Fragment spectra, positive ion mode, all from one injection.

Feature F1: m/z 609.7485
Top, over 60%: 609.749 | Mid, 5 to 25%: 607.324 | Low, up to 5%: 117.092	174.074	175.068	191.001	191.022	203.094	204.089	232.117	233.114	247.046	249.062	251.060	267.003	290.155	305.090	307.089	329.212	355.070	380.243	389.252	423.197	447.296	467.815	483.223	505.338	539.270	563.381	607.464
Reads as siloxane background ion. A better scan would help confirm this. Confidence 0.93. RT = 618 s

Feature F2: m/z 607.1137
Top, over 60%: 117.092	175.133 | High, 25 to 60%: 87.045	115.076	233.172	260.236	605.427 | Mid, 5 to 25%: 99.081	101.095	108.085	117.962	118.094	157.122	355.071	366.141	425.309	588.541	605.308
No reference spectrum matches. Candidate ion formulas, none certain: C16H32O22P+ (68% of fragment height). Small ions: 87.045 C4H7O2+. RT = 631 s

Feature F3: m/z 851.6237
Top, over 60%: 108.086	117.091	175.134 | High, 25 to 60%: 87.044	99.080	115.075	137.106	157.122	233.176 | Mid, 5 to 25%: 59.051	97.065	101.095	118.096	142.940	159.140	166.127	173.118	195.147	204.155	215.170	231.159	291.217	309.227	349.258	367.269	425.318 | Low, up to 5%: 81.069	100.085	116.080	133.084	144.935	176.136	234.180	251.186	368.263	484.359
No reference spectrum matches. Formula: undetermined. Small ions: 87.044 C4H7O2+, 59.051 C3H7O+. RT = 603 s

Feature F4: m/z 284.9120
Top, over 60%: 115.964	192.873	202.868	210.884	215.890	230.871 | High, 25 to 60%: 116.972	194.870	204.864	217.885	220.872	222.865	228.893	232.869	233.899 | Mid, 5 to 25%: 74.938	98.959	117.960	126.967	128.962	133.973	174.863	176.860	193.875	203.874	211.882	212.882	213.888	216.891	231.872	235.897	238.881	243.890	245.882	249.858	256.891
Reads as inorganic or metal-containing ion. Confidence 0.80. RT = 619 s

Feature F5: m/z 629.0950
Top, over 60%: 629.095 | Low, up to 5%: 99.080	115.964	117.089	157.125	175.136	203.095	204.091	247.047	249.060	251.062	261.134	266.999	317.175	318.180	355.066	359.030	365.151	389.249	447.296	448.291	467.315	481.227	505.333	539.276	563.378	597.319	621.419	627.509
Reads as siloxane background ion. A better scan would help confirm this. Confidence 0.93. RT = 629 s

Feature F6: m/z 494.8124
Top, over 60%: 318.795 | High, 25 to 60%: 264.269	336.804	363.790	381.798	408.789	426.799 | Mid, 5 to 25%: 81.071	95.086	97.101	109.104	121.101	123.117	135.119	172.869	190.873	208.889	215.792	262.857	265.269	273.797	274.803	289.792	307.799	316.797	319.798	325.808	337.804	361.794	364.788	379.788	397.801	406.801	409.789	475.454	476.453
Reads as inorganic or metal-containing ion. A better scan would help confirm this. Confidence 0.73. RT = 597 s

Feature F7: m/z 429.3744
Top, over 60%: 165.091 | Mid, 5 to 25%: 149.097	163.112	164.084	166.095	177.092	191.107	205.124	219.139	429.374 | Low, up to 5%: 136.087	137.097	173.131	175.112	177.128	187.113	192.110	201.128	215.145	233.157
Likely formula C29H48O2 ([M+H]+, ion C29H49O2+). Likely class: Prenol lipids. Confidence 0.74. RT = 624 s.
Possible structures for C29H48O2 [M+H]+ (probability): C=C(C)CCCC(C)CCCC(C)CCCC1(C)CCc2c(C)c(O)c(C)c(C)c2O1 (30%) | C=C(C)C(CCC(C)CCCC(C)C)CCC1(C)CCc2c(C)c(O)c(C)c(C)c2O1 (3%) | none of these (67%)
Peak assignments: 429.374 C29H49O2+ precursor | 219.139 C14H19O2+ | 205.124 C13H17O2+ | 191.107 C12H15O2+ | 177.092 C11H13O2+ | 165.091 C10H13O2+ | 163.112 C11H15O+ | 149.097 C10H13O+

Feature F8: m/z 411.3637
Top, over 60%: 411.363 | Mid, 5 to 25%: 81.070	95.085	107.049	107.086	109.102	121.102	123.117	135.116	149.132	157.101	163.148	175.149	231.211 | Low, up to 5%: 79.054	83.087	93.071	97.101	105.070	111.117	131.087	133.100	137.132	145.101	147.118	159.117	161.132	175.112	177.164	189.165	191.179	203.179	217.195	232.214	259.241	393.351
Composition C29H47O+; not identified further. Likely class: Steroids and steroid derivatives. A better scan would help confirm this. Confidence 0.97. RT = 627 s.
Possible structures for C29H46O [M+H]+ (probability): Stigmasta-4,6-dien-3-one, CCC(CCC(C)C1CCC2C3C=CC4=CC(=O)CCC4(C)C3CCC12C)C(C)C (32%) | Stigmasta-3,5-dien-7-one, CCC(CCC(C)C1CCC2C3C(=O)C=C4C=CCCC4(C)C3CCC12C)C(C)C (5%) | none of these (63%)
Peak assignments: 411.363 C29H47O+ precursor | 393.351 C29H45+ | 259.241 C19H31+ | 231.211 C17H27+ | 217.195 C16H25+ | 203.179 C15H23+ | 191.179 C14H23+ | 189.165 C14H21+ | 177.164 C13H21+ | 175.149 C13H19+ | 175.112 C12H15O+ | 163.148 C12H19+ | 161.132 C12H17+ | 159.117 C12H15+ | 157.101 C12H13+ | 149.132 C11H17+ | 147.118 C11H15+ | 145.101 C11H13+ | 137.132 C10H17+ | 135.116 C10H15+ | 133.100 C10H13+ | 131.087 C10H11+ | 123.117 C9H15+ | 121.102 C9H13+ | 111.117 C8H15+ | 109.102 C8H13+ | 107.086 C8H11+ | 107.049 C7H7O+ | 105.070 C8H9+ | 97.101 C7H13+ | 95.085 C7H11+ | 93.071 C7H9+ | 83.087 C6H11+ | 81.070 C6H9+ | 79.054 C6H7+

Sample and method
Source: Homo sapiens
Instrument: maXis
Treatment: before probiotic supplement
Method: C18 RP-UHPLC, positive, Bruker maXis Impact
Clinical group: pregnant
Material: rectal swab
Project: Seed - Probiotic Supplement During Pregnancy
